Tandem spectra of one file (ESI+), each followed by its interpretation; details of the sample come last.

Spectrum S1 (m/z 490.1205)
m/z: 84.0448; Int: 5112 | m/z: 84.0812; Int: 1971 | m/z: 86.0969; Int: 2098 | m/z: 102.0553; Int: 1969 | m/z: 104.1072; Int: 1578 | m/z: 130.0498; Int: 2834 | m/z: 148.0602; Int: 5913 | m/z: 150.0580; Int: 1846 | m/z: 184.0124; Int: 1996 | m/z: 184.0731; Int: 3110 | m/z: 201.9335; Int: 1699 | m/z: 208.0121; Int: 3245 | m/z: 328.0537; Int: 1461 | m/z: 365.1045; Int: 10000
Fragments with one fitting formula: 130.0498 C5H8NO3+, 104.1072 C5H14NO+, 102.0553 C4H8NO2+, 86.0969 C5H12N+, 84.0812 C5H10N+, 84.0448 C4H6NO+. RT 0.4 min.

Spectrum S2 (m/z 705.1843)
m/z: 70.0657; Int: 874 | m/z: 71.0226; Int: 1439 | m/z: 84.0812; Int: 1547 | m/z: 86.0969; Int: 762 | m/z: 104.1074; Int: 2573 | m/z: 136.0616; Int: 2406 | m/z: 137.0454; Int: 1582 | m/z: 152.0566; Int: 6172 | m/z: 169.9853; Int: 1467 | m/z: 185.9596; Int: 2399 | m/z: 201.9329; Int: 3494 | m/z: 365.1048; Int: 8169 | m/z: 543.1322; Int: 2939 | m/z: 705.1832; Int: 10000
Losses from the precursor: C6H10O5 to 543.1322. Fragments with one fitting formula: 104.1074 C5H14NO+, 86.0969 C5H12N+, 84.0812 C5H10N+, 70.0657 C4H8N+. RT 0.4 min.

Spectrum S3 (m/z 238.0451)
m/z: 70.0657; Int: 1038 C4H8N+ (CH6NaO6P lost) | m/z: 72.0813; Int: 699 C4H10N+ (CH4NaO6P lost) | m/z: 84.0449; Int: 394 | m/z: 84.0813; Int: 1130 C5H10N+ (H4NaO6P lost) | m/z: 132.9871; Int: 770 | m/z: 136.0755; Int: 643 | m/z: 166.0016; Int: 1388 | m/z: 169.9857; Int: 525 | m/z: 176.9923; Int: 1471 C3H7NaO5P+ (C2H7NO lost) | m/z: 180.9039; Int: 988 | m/z: 184.0123; Int: 2646 | m/z: 195.0028; Int: 10000 C3H9NaO6P+ (C2H5N lost) | m/z: 210.0274; Int: 613 | m/z: 238.0447; Int: 2012 C5H14NNaO6P+ (precursor)
Likely glycerol-3-phosphoethanolamine, NCCOP(=O)(O)OCC(O)CO (C5H14NO6P, [M+Na]+). A better scan would help confirm this. RT 0.3 min.
Structure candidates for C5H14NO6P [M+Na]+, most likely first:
- glycerol-3-phosphoethanolamine, NCCOP(=O)(O)OCC(O)CO 78%
- something else 22%

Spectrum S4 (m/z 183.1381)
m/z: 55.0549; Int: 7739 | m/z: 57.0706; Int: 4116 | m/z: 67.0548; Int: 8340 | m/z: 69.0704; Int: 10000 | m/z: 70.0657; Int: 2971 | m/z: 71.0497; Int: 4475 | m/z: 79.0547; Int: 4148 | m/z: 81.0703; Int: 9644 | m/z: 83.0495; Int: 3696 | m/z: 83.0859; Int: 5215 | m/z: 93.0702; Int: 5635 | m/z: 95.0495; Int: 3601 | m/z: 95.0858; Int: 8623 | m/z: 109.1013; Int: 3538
Fragments with one fitting formula: 109.1013 C8H13+, 95.0858 C7H11+, 95.0495 C6H7O+, 93.0702 C7H9+, 83.0859 C6H11+, 83.0495 C5H7O+, 81.0703 C6H9+, 79.0547 C6H7+, 71.0497 C4H7O+, 69.0704 C5H9+, 67.0548 C5H7+, 57.0706 C4H9+, 55.0549 C4H7+. RT 0.1 min.

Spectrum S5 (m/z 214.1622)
m/z: 55.0549; Int: 7144 C4H7+ (C8H17NS lost) | m/z: 57.0705; Int: 4414 C4H9+ (C8H15NS lost) | m/z: 67.0548; Int: 3022 C5H7+ (C7H17NS lost) | m/z: 69.0704; Int: 10000 C5H9+ (C7H15NS lost) | m/z: 71.0860; Int: 2369 C5H11+ (C7H13NS lost) | m/z: 79.0547; Int: 2217 C6H7+ (C6H17NS lost) | m/z: 81.0703; Int: 4155 C6H9+ (C6H15NS lost) | m/z: 83.0859; Int: 5645 C6H11+ (C6H13NS lost) | m/z: 88.0760; Int: 3545 | m/z: 93.0702; Int: 3062 C7H9+ (C5H15NS lost) | m/z: 95.0859; Int: 5210 C7H11+ (C5H13NS lost) | m/z: 97.1015; Int: 4058 C7H13+ (C5H11NS lost) | m/z: 107.0857; Int: 2102 C8H11+ (C4H13NS lost) | m/z: 129.0699; Int: 2196
Tentative composition C12H24NS+. RT 0.2 min.

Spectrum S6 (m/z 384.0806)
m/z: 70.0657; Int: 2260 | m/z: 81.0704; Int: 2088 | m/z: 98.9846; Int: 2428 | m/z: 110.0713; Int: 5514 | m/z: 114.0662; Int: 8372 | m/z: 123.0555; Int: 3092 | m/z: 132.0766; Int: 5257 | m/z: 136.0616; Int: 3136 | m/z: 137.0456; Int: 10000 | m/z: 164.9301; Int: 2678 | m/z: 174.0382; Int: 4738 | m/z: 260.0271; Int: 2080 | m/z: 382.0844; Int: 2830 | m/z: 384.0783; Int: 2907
Fragments with one fitting formula: 123.0555 C6H7N2O+, 114.0662 C4H8N3O+, 110.0713 C5H8N3+, 81.0704 C6H9+, 70.0657 C4H8N+. RT 0.4 min.

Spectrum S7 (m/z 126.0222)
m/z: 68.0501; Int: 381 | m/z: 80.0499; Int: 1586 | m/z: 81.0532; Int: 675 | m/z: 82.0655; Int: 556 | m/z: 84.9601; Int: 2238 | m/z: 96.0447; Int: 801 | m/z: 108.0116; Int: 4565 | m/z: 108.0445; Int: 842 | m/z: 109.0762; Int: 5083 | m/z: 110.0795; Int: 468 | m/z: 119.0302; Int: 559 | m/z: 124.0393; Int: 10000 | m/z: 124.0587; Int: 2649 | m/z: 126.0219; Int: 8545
Ion formula C2H8NO3S+; adduct and structure open. Much of the strong signal is not assigned to this ion. RT 0.3 min.

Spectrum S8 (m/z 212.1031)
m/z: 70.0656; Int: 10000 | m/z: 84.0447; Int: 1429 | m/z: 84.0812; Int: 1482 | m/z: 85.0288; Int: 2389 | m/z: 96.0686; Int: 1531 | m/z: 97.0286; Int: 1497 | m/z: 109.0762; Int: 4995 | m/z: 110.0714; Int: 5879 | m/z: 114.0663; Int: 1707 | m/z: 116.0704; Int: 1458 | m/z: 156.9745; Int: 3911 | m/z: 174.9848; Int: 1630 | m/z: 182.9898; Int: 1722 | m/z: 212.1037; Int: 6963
Candidate ion formulas, none certain: C9H14N3O3+, score 0.31. Fragments with one fitting formula: 116.0704 C5H10NO2+, 114.0663 C4H8N3O+, 110.0714 C5H8N3+, 109.0762 C6H9N2+, 97.0286 C5H5O2+, 85.0288 C4H5O2+, 84.0812 C5H10N+, 84.0447 C4H6NO+, 70.0656 C4H8N+. RT 0.4 min.

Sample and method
Organism or sample type: Mus musculus
Mass spectrometer: Q Exactive Plus
Method: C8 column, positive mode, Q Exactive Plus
Treatment: infected, vehicle (water)
Health: acute Chagas disease
Material: oesophagus
Time: 17 days after infection
Strain: C3H/HeJ
Project: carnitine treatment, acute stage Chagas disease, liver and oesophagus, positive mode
